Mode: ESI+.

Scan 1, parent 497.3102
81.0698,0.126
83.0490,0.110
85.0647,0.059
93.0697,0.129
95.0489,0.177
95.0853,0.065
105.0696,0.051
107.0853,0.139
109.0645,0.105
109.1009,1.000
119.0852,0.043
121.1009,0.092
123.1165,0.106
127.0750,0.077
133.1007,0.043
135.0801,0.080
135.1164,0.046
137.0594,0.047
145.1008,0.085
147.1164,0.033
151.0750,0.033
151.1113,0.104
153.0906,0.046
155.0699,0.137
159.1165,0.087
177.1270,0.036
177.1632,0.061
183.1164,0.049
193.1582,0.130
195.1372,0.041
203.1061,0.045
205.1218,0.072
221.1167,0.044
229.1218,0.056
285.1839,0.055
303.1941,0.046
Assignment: Likely formula C27H44O8 ([M+H]+, ion C27H45O8+). (p = 0.85). Elutes at 577 s.
Assigned peaks: 81.0698: C6H9+; 83.0490: C5H7O+; 85.0647: C5H9O+; 93.0697: C7H9+; 95.0489: C6H7O+; 95.0853: C7H11+; 105.0696: C8H9+; 107.0853: C8H11+; 109.0645: C7H9O+; 109.1009: C8H13+; 119.0852: C9H11+; 123.1165: C9H15+; 127.0750: C7H11O2+; 135.1164: C10H15+; 137.0594: C8H9O2+; 151.1113: C10H15O+; 153.0906: C9H13O2+; 155.0699: C8H11O3+; 177.1632: C13H21+; 183.1164: C14H15+; 193.1582: C13H21O+; 195.1372: C12H19O2+; 203.1061: C13H15O2+; 205.1218: C13H17O2+; 221.1167: C13H17O3+; 229.1218: C15H17O2+; 303.1941: C19H27O3+ (C8H18O5 lost)

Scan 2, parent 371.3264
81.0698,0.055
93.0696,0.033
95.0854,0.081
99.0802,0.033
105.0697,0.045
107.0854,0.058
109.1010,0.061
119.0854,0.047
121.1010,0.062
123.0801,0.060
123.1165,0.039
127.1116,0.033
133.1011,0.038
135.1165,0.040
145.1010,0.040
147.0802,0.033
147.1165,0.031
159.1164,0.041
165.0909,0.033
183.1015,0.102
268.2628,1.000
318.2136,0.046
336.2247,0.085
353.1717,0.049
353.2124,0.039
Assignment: Ion formula probably C21H43N2O3+. (p = 0.86). Elutes at 577 s.
Assigned peaks: 81.0698: C6H9+; 95.0854: C7H11+; 105.0697: C8H9+; 107.0854: C8H11+; 109.1010: C8H13+; 119.0854: C9H11+; 183.1015: C10H15O3+ (C11H28N2 lost); 268.2628: C17H34NO+ (C4H9NO2 lost)

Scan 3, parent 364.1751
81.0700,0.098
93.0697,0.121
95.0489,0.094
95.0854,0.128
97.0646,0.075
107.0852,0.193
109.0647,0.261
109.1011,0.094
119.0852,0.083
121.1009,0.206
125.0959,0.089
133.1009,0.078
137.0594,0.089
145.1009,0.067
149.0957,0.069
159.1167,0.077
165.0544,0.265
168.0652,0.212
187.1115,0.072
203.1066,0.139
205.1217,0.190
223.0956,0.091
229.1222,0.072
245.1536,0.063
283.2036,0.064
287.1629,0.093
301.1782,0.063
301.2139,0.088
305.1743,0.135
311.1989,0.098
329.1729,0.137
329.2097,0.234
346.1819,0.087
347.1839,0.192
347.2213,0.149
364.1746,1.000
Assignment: Ion formula probably C19H26NO6+. (p = 0.84). Elutes at 578 s.
Assigned peaks: 81.0700: C6H9+; 93.0697: C7H9+; 95.0489: C6H7O+; 95.0854: C7H11+; 97.0646: C6H9O+; 107.0852: C8H11+; 109.0647: C7H9O+; 109.1011: C8H13+; 119.0852: C9H11+; 125.0959: C8H13O+; 137.0594: C8H9O2+; 149.0957: C10H13O+; 165.0544: C9H9O3+ (C10H17NO3 lost); 168.0652: C8H10NO3+ (C11H16O3 lost); 187.1115: C13H15O+ (C6H11NO5 lost); 203.1066: C13H15O2+ (C6H11NO4 lost); 205.1217: C13H17O2+ (C6H9NO4 lost); 223.0956: C12H15O4+ (C7H11NO2 lost); 229.1222: C15H17O2+ (C4H9NO4 lost); 245.1536: C16H21O2+ (C3H5NO4 lost); 287.1629: C18H23O3+ (CH3NO3 lost); 305.1743: C18H25O4+ (CHNO2 lost); 364.1746: C19H26NO6+ (precursor)

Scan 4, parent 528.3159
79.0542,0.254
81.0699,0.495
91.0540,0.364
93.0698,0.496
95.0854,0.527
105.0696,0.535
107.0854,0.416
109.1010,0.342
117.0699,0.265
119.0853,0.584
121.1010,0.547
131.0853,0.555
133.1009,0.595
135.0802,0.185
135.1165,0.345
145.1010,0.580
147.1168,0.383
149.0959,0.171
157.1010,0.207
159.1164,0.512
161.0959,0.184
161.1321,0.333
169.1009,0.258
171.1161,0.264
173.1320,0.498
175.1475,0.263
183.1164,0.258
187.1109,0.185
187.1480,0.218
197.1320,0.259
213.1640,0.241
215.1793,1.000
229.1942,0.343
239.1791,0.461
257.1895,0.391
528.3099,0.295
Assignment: Ion formula probably C27H46NO9+. (p = 0.60). Elutes at 578 s.
Assigned peaks: 79.0542: C6H7+; 81.0699: C6H9+; 91.0540: C7H7+; 93.0698: C7H9+; 95.0854: C7H11+; 105.0696: C8H9+; 107.0854: C8H11+; 109.1010: C8H13+; 117.0699: C9H9+; 119.0853: C9H11+; 131.0853: C10H11+; 135.1165: C10H15+; 147.1168: C11H15+; 149.0959: C10H13O+; 157.1010: C12H13+; 161.0959: C11H13O+; 161.1321: C12H17+; 169.1009: C13H13+; 171.1161: C13H15+; 173.1320: C13H17+; 175.1475: C13H19+; 183.1164: C14H15+; 187.1109: C13H15O+; 187.1480: C14H19+; 197.1320: C15H17+; 213.1640: C16H21+; 215.1793: C16H23+; 229.1942: C17H25+; 239.1791: C18H23+; 257.1895: C18H25O+; 528.3099: C27H46NO9+ (precursor)

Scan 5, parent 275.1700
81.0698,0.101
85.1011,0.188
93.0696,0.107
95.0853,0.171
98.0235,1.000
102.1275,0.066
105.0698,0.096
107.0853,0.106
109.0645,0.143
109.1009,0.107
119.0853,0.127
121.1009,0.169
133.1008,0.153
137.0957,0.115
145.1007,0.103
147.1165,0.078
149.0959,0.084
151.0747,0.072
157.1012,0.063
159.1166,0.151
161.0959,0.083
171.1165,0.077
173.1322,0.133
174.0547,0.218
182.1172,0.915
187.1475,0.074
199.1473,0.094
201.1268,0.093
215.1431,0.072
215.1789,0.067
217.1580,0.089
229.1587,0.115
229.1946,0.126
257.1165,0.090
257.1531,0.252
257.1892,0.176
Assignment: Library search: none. No confident formula. Small ions: 102.1275 C6H16N+, 98.0235 C4H4NO2+. Elutes at 580 s.

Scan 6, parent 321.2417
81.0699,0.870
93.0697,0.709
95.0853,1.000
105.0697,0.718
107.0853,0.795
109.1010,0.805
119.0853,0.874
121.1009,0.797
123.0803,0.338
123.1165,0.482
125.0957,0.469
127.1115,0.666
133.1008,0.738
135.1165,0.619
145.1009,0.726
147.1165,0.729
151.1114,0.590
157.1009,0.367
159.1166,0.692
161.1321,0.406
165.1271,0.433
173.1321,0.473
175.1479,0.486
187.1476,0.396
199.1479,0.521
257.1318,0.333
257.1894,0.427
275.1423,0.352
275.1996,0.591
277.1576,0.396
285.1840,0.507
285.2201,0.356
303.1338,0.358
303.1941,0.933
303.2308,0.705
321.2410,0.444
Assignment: Likely formula C20H32O3 ([M+H]+, ion C20H33O3+). (p = 0.84). Elutes at 581 s.
Assigned peaks: 81.0699: C6H9+; 93.0697: C7H9+; 95.0853: C7H11+; 105.0697: C8H9+; 107.0853: C8H11+; 109.1010: C8H13+; 119.0853: C9H11+; 123.1165: C9H15+ (C11H18O3 lost); 125.0957: C8H13O+ (C12H20O2 lost); 127.1115: C8H15O+ (C12H18O2 lost); 135.1165: C10H15+ (C10H18O3 lost); 147.1165: C11H15+ (C9H18O3 lost); 151.1114: C10H15O+ (C10H18O2 lost); 157.1009: C12H13+ (C8H20O3 lost); 161.1321: C12H17+ (C8H16O3 lost); 165.1271: C11H17O+ (C9H16O2 lost); 173.1321: C13H17+ (C7H16O3 lost); 175.1479: C13H19+ (C7H14O3 lost); 187.1476: C14H19+ (C6H14O3 lost); 257.1894: C18H25O+ (C2H8O2 lost); 275.1996: C18H27O2+ (C2H6O lost); 285.2201: C20H29O+ (2 H2O lost); 303.2308: C20H31O2+ (H2O lost); 321.2410: C20H33O3+ (precursor)

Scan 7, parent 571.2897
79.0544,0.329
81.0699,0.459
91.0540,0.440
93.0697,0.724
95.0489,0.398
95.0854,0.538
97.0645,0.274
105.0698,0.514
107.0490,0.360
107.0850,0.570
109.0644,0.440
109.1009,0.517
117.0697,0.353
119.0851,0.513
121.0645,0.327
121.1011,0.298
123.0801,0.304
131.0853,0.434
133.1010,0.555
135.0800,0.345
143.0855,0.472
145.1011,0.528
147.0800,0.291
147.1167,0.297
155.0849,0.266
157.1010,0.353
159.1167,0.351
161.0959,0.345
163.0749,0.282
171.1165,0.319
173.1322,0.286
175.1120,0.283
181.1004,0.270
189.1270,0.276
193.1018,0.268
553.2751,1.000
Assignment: The ion is C32H43O9+. A better scan would help confirm this. (p = 0.94). Elutes at 581 s.
Assigned peaks: 79.0544: C6H7+; 81.0699: C6H9+; 91.0540: C7H7+; 93.0697: C7H9+; 95.0489: C6H7O+; 95.0854: C7H11+; 97.0645: C6H9O+; 105.0698: C8H9+; 107.0490: C7H7O+; 107.0850: C8H11+; 109.0644: C7H9O+; 109.1009: C8H13+; 117.0697: C9H9+; 119.0851: C9H11+; 121.0645: C8H9O+; 131.0853: C10H11+; 143.0855: C11H11+; 147.0800: C10H11O+; 147.1167: C11H15+; 155.0849: C12H11+; 157.1010: C12H13+; 161.0959: C11H13O+; 163.0749: C10H11O2+; 171.1165: C13H15+; 173.1322: C13H17+; 175.1120: C12H15O+; 181.1004: C14H13+; 189.1270: C13H17O+

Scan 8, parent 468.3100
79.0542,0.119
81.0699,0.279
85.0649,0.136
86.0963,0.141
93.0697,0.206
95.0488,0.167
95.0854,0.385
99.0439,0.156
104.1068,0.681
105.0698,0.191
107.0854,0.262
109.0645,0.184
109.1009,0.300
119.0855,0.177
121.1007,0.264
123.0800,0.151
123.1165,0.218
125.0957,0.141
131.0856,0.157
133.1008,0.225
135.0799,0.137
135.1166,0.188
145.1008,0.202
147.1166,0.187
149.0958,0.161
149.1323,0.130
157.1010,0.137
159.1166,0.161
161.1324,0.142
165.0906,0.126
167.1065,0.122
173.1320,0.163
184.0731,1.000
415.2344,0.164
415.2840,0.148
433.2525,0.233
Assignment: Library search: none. Tentative formulas, best first: C29H42NO4+, score 0.83. The first would be C29H41NO4 as [M+H]+. If C29H42NO4+: peaks explained: 415.2840 C26H39O4+, 173.1320 C13H17+, 167.1065 C10H15O2+, 165.0906 C10H13O2+, 161.1324 C12H17+, 157.1010 C12H13+, 149.1323 C11H17+, 149.0958 C10H13O+, 147.1166 C11H15+, 135.1166 C10H15+, 131.0856 C10H11+, 125.0957 C8H13O+, 123.1165 C9H15+, 119.0855 C9H11+, 109.1009 C8H13+, 109.0645 C7H9O+, 107.0854 C8H11+, 105.0698 C8H9+, 104.1068 C5H14NO+, 99.0439 C5H7O2+, 95.0854 C7H11+, 95.0488 C6H7O+, 93.0697 C7H9+, 86.0963 C5H12N+, 85.0649 C5H9O+, 81.0699 C6H9+, 79.0542 C6H7+. Elutes at 582 s.

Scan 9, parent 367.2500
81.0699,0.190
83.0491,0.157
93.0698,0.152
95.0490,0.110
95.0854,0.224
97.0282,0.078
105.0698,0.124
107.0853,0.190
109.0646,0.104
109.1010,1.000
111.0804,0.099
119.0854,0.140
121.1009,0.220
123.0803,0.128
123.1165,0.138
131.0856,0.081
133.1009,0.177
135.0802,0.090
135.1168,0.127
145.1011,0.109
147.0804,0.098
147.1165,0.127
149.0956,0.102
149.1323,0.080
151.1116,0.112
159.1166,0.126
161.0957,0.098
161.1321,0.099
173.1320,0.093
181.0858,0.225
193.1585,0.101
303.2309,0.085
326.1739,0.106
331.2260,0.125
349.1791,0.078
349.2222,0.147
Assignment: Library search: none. Tentative formulas, best first: C18H39O5S+, score 0.28. Small ions: 173.1320 C13H17+, 161.1321 C12H17+, 151.1116 C10H15O+, 149.1323 C11H17+, 149.0956 C10H13O+, 147.1165 C11H15+, 135.1168 C10H15+, 131.0856 C10H11+, 123.1165 C9H15+, 119.0854 C9H11+, 111.0804 C7H11O+, 109.1010 C8H13+, 109.0646 C7H9O+, 107.0853 C8H11+, 105.0698 C8H9+, 97.0282 C5H5O2+, 95.0854 C7H11+, 95.0490 C6H7O+, 93.0698 C7H9+, 83.0491 C5H7O+, 81.0699 C6H9+. Elutes at 582 s.

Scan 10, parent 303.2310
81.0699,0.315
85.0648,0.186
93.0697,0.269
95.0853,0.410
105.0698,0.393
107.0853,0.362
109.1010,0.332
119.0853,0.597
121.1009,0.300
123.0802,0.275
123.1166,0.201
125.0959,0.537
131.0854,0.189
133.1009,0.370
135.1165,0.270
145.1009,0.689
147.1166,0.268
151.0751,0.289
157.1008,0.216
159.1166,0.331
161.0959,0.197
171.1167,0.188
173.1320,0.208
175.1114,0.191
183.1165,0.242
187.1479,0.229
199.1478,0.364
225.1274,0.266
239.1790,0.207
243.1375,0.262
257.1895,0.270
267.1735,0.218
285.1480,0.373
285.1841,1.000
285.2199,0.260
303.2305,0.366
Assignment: The ion is C20H31O2+. (p = 0.96). Elutes at 582 s.
Assigned peaks: 81.0699: C6H9+; 85.0648: C5H9O+; 93.0697: C7H9+; 95.0853: C7H11+; 105.0698: C8H9+ (C12H22O2 lost); 107.0853: C8H11+ (C12H20O2 lost); 109.1010: C8H13+ (C12H18O2 lost); 119.0853: C9H11+ (C11H20O2 lost); 123.1166: C9H15+ (C11H16O2 lost); 125.0959: C8H13O+ (C12H18O lost); 131.0854: C10H11+ (C10H20O2 lost); 135.1165: C10H15+ (C10H16O2 lost); 147.1166: C11H15+ (C9H16O2 lost); 151.0751: C9H11O2+ (C11H20 lost); 157.1008: C12H13+ (C8H18O2 lost); 161.0959: C11H13O+ (C9H18O lost); 171.1167: C13H15+ (C7H16O2 lost); 173.1320: C13H17+ (C7H14O2 lost); 175.1114: C12H15O+ (C8H16O lost); 187.1479: C14H19+ (C6H12O2 lost); 199.1478: C15H19+ (C5H12O2 lost); 239.1790: C18H23+ (C2H8O2 lost); 257.1895: C18H25O+ (C2H6O lost); 285.2199: C20H29O+ (H2O lost); 303.2305: C20H31O2+ (precursor)

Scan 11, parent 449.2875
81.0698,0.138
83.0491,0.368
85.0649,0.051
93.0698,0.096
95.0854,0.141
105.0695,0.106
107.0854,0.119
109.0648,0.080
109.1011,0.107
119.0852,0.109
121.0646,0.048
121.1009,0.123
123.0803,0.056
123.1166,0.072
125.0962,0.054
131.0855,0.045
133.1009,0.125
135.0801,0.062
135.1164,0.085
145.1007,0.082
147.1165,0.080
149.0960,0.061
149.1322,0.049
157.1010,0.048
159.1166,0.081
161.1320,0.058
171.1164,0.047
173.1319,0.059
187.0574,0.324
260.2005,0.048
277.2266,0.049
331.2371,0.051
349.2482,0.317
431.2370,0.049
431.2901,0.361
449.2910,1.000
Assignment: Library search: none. No confident formula. Small ions: 173.1319 C13H17+, 171.1164 C13H15+, 161.1320 C12H17+, 157.1010 C12H13+, 149.1322 C11H17+, 149.0960 C10H13O+, 147.1165 C11H15+, 135.1164 C10H15+, 131.0855 C10H11+, 125.0962 C8H13O+, 123.1166 C9H15+, 121.0646 C8H9O+, 119.0852 C9H11+, 109.1011 C8H13+, 109.0648 C7H9O+, 107.0854 C8H11+, 105.0695 C8H9+, 95.0854 C7H11+, 93.0698 C7H9+, 85.0649 C5H9O+, 83.0491 C5H7O+, 81.0698 C6H9+. Elutes at 585 s.

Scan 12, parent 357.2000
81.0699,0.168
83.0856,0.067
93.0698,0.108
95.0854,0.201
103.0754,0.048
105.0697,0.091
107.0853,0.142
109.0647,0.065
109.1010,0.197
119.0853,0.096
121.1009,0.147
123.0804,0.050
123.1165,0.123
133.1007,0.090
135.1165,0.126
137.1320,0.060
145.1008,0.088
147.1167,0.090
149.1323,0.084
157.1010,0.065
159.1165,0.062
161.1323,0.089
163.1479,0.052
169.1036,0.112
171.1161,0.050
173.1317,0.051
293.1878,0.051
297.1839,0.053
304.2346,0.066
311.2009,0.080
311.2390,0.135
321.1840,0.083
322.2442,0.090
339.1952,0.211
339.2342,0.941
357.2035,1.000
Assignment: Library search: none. No confident formula. Small ions: 173.1317 C13H17+, 171.1161 C13H15+, 163.1479 C12H19+, 161.1323 C12H17+, 157.1010 C12H13+, 149.1323 C11H17+, 147.1167 C11H15+, 137.1320 C10H17+, 135.1165 C10H15+, 123.1165 C9H15+, 119.0853 C9H11+, 109.1010 C8H13+, 109.0647 C7H9O+, 107.0853 C8H11+, 105.0697 C8H9+, 103.0754 C5H11O2+, 95.0854 C7H11+, 93.0698 C7H9+, 83.0856 C6H11+, 81.0699 C6H9+. Elutes at 588 s.

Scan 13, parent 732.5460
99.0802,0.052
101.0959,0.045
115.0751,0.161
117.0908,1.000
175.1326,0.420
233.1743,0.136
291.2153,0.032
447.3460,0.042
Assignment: Likely PPG (12), CC(O)COC(C)COC(C)COC(C)COC(C)COC(C)COC(C)COC(C)COC(C)COC(C)COC(C)COC(C)CO (C36H74O13, [M+NH4]+). Class: Organooxygen compounds. (p = 0.89). Elutes at 589 s.
Candidates for C36H74O13 [M+NH4]+, with the chance of each: PPG (12), CC(O)COC(C)COC(C)COC(C)COC(C)COC(C)COC(C)COC(C)COC(C)COC(C)COC(C)COC(C)CO 0.89; not listed 0.11
Assigned peaks: 99.0802: C6H11O+; 101.0959: C6H13O+; 115.0751: C6H11O2+; 117.0908: C6H13O2+; 175.1326: C9H19O3+; 233.1743: C12H25O4+

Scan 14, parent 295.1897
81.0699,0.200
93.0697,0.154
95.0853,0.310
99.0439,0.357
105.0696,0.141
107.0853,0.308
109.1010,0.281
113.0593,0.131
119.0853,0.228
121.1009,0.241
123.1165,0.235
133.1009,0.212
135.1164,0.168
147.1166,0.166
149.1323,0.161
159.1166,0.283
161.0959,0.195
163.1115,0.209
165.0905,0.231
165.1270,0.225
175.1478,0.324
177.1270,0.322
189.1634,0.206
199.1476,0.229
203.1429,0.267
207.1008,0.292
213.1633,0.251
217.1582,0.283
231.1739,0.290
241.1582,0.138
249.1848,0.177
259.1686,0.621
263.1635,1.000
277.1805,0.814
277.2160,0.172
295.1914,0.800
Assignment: Likely formula C17H26O4 ([M+H]+, ion C17H27O4+). (p = 0.72). Elutes at 590 s.
Assigned peaks: 81.0699: C6H9+; 93.0697: C7H9+; 95.0853: C7H11+; 99.0439: C5H7O2+ (C12H20O2 lost); 105.0696: C8H9+ (C9H18O4 lost); 107.0853: C8H11+ (C9H16O4 lost); 109.1010: C8H13+ (C9H14O4 lost); 113.0593: C6H9O2+ (C11H18O2 lost); 119.0853: C9H11+ (C8H16O4 lost); 123.1165: C9H15+ (C8H12O4 lost); 135.1164: C10H15+ (C7H12O4 lost); 147.1166: C11H15+ (C6H12O4 lost); 149.1323: C11H17+ (C6H10O4 lost); 161.0959: C11H13O+ (C6H14O3 lost); 163.1115: C11H15O+ (C6H12O3 lost); 165.0905: C10H13O2+ (C7H14O2 lost); 165.1270: C11H17O+ (C6H10O3 lost); 175.1478: C13H19+ (C4H8O4 lost); 177.1270: C12H17O+ (C5H10O3 lost); 189.1634: C14H21+ (C3H6O4 lost); 199.1476: C15H19+ (C2H8O4 lost); 203.1429: C14H19O+ (C3H8O3 lost); 207.1008: C12H15O3+ (C5H12O lost); 213.1633: C16H21+ (CH6O4 lost); 217.1582: C15H21O+ (C2H6O3 lost); 231.1739: C16H23O+ (CH2O2 + H2O lost); 241.1582: C17H21O+ (3 H2O lost); 249.1848: C16H25O2+ (CH2O2 lost); 259.1686: C17H23O2+ (2 H2O lost); 263.1635: C16H23O3+ (CH4O lost); 295.1914: C17H27O4+ (precursor)

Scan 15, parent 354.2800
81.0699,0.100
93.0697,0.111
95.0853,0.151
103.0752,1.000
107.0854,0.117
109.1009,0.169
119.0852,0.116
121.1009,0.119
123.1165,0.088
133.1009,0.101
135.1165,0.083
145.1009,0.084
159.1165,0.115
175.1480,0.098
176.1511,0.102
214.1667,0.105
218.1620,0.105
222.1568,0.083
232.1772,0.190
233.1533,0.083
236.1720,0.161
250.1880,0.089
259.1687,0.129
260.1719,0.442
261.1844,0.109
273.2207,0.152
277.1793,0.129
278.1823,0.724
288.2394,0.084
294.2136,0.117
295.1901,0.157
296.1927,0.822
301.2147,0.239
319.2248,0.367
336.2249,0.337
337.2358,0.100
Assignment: Ion formula probably C24H36NO+. May be an in-source fragment. Some main peaks are unassigned, so the spectrum may be mixed. Elutes at 591 s.

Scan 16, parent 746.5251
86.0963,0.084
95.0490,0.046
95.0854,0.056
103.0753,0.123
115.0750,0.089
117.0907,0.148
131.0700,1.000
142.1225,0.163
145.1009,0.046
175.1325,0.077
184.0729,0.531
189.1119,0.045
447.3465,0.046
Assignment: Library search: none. No confident formula. Small ions: 142.1225 C8H16NO+, 131.0700 C6H11O3+, 117.0907 C6H13O2+, 115.0750 C6H11O2+, 103.0753 C5H11O2+, 95.0854 C7H11+, 86.0963 C5H12N+. Elutes at 591 s.
